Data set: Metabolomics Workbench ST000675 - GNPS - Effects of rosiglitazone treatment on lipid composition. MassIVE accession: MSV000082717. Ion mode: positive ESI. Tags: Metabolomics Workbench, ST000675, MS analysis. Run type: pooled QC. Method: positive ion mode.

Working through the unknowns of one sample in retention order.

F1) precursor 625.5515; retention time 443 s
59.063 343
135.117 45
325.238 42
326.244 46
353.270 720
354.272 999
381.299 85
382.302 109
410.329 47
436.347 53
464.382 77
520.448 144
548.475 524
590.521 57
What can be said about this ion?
Composition C37H73N2O5+; not identified further. This ion alone may not settle the call.

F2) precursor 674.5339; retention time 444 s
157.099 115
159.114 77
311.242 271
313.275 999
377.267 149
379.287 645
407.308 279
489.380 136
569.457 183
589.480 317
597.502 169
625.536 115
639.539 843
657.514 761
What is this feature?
Best ion formula, uncertain: C41H72NO6+. A better scan would help confirm this.
Assigned peaks: 313.275 = C19H37O3+ | 379.287 = C23H39O4+ | 489.380 = C30H51NO4+• | 569.457 = C37H61O4+ | 657.514 = C41H69O6+ (loss of NH3)

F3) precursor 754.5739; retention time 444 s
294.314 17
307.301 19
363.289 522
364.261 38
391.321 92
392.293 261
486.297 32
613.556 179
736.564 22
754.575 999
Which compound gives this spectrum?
Tentatively the lipid PE O-38:4 (C43H80NO7P, [M+H]+).
Assigned peaks: 363.289 = C23H39O3+ | 364.261 = C18H39NO4P+ | 391.321 = C25H43O3+ | 392.293 = C20H43NO4P+ | 486.297 = C25H45NO6P+ | 613.556 = C41H73O3+ | 736.564 = C43H79NO6P+ (loss of H2O) | 754.575 = precursor

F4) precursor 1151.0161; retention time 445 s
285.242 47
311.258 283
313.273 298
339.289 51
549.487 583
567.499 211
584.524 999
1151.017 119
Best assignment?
Composition C70H136NO10+; not identified further. This ion alone may not settle the call. Some main peaks are unassigned, so the spectrum may be mixed.

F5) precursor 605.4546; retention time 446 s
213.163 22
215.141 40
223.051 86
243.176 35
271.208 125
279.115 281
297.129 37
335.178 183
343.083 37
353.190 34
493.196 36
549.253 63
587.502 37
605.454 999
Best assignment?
Best ion formula, uncertain: C35H66KO5+.
Assigned peaks: 223.051 = C13H12KO+ | 243.176 = C17H23O+ | 271.208 = C19H27O+ | 279.115 = C17H20KO+ | 605.454 = precursor

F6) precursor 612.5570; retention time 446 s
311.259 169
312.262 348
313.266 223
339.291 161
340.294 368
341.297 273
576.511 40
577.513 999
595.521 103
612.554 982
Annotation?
Best ion formula, uncertain: C37H74NO5+. This spectrum alone may not be enough to confirm it.

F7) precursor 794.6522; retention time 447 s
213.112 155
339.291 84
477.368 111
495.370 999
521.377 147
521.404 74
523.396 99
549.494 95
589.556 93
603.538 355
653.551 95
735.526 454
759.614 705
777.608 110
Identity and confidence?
Best ion formula, uncertain: C47H88NO8+.
Assigned peaks: 213.112 = C11H17O4+ | 339.291 = C21H39O3+ | 495.370 = C29H51O6+ | 521.404 = C28H57O8+ | 589.556 = C39H73O3+ | 603.538 = C39H71O4+ | 759.614 = C47H83O7+ (loss of H2O + NH3)

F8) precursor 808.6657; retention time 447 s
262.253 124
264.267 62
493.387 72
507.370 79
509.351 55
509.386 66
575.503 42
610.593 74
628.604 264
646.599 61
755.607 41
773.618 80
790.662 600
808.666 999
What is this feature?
Tentatively the lipid HexCer 42:3;O2 (C48H89NO8, [M+H]+).
Assigned peaks: 262.253 = C18H32N+ | 493.387 = C30H53O5+ | 507.370 = C30H51O6+ | 509.351 = C29H49O7+ | 509.386 = C30H53O6+ | 575.503 = C37H67O4+ | 610.593 = C42H76NO+ | 628.604 = C42H78NO2+ | 646.599 = C38H80NO6+ | 790.662 = C48H88NO7+ (loss of H2O) | 808.666 = precursor

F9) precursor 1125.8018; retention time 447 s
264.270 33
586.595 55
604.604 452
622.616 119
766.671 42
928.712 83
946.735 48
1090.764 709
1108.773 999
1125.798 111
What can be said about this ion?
Ion C58H113N2O18+, likely [M+NH4]+ of C58H109NO18; structure open. Class: Sphingolipids.
Assigned peaks: 622.616 = C40H80NO3+ | 928.712 = C52H98NO12+ | 946.735 = C56H100NO10+ | 1090.764 = C58H108NO17+ (loss of H2O + NH3) | 1108.773 = C58H110NO18+ (loss of NH3) | 1125.798 = precursor
Ranked candidates for C58H109NO18 [M+NH4]+: 0.07 CCCCCCCCCCCCCC=CC(O)C(COC1OC(CO)C(OC2OC(CO)C(OC3OC(CO)C(O)C(O)C3O)C(O)C2O)C(O)C1O)NC(=O)CCCCCCCCCCCCCCCCCCCCC | 0.06 iGb3Cer d18:0/22:1, CCCCCCCCC=CCCCCCCCCCCCC(=O)NC(COC1OC(CO)C(OC2OC(CO)C(O)C(OC3OC(CO)C(O)C(O)C3O)C2O)C(O)C1O)C(O)CCCCCCCCCCCCCCC | 0.03 CCCCCCCCCCCCCC=CC(O)C(COC1OC(COC2OC(CO)C(OC3OC(CO)C(O)C(O)C3O)C(O)C2O)C(O)C(O)C1O)NC(=O)CCCCCCCCCCCCCCCCCCCCC | 0.84 other

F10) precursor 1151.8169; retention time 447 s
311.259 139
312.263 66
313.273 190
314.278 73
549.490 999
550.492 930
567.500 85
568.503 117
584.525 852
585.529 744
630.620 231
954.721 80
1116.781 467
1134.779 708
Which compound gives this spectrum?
Composition C60H115N2O18+; not identified further. This ion alone may not settle the call. Some main peaks are unassigned, so the spectrum may be mixed.

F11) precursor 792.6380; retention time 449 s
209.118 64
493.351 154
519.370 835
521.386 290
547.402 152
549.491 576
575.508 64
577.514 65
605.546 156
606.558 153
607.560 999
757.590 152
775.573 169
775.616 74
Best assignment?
Best ion formula, uncertain: C44H89NO8P+. The selected precursor is its M+2 isotope peak.

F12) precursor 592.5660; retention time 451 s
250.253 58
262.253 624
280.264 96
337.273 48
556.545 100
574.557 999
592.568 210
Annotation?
Tentatively the lipid Cer 38:2;O2 (C38H73NO3, [M+H]+).
Assigned peaks: 250.253 = C17H32N+ | 262.253 = C18H32N+ | 280.264 = C18H34NO+ | 337.273 = C21H37O3+ | 556.545 = C38H70NO+ (loss of 2 H2O) | 574.557 = C38H72NO2+ (loss of H2O) | 592.568 = precursor

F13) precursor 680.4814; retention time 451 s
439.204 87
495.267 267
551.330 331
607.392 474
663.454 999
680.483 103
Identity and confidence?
Likely Tris(2,4-di-tert-butylphenyl)phosphate, CC(C)(C)c1ccc(OP(=O)(Oc2ccc(C(C)(C)C)cc2C(C)(C)C)Oc2ccc(C(C)(C)C)cc2C(C)(C)C)c(C(C)(C)C)c1 (C42H63O4P, [M+NH4]+). Class: Organic phosphoric acids and derivatives.
Assigned peaks: 439.204 = C26H32O4P+ | 495.267 = C30H40O4P+ | 551.330 = C34H48O4P+ | 607.392 = C38H56O4P+ (loss of C4H11N) | 663.454 = C42H64O4P+ (loss of NH3) | 680.483 = precursor
Ranked candidates for C42H63O4P [M+NH4]+: 0.73 Tris(2,4-di-tert-butylphenyl)phosphate, CC(C)(C)c1ccc(OP(=O)(Oc2ccc(C(C)(C)C)cc2C(C)(C)C)Oc2ccc(C(C)(C)C)cc2C(C)(C)C)c(C(C)(C)C)c1 | 0.04 tris(3,5-ditert-butylphenyl) phosphate, CC(C)(C)c1cc(OP(=O)(Oc2cc(C(C)(C)C)cc(C(C)(C)C)c2)Oc2cc(C(C)(C)C)cc(C(C)(C)C)c2)cc(C(C)(C)C)c1 | 0.23 other

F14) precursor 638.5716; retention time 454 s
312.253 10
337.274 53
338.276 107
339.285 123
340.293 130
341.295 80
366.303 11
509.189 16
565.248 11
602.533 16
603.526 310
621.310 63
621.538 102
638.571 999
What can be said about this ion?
Composition C39H76NO5+; not identified further.

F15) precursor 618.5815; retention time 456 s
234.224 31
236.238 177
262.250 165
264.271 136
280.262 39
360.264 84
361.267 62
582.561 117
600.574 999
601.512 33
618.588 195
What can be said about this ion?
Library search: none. Candidate ion formulas, none certain: C40H76NO3+, score 0.95. If right, neutral C40H75NO3, [M+H]+. Assuming C40H76NO3+: fragment formulas: 600.574 C40H74NO2+, 582.561 C40H72NO+, 264.271 C18H34N+, 236.238 C16H30N+. Precursor loses H2O to 600.574, 2 H2O to 582.561.
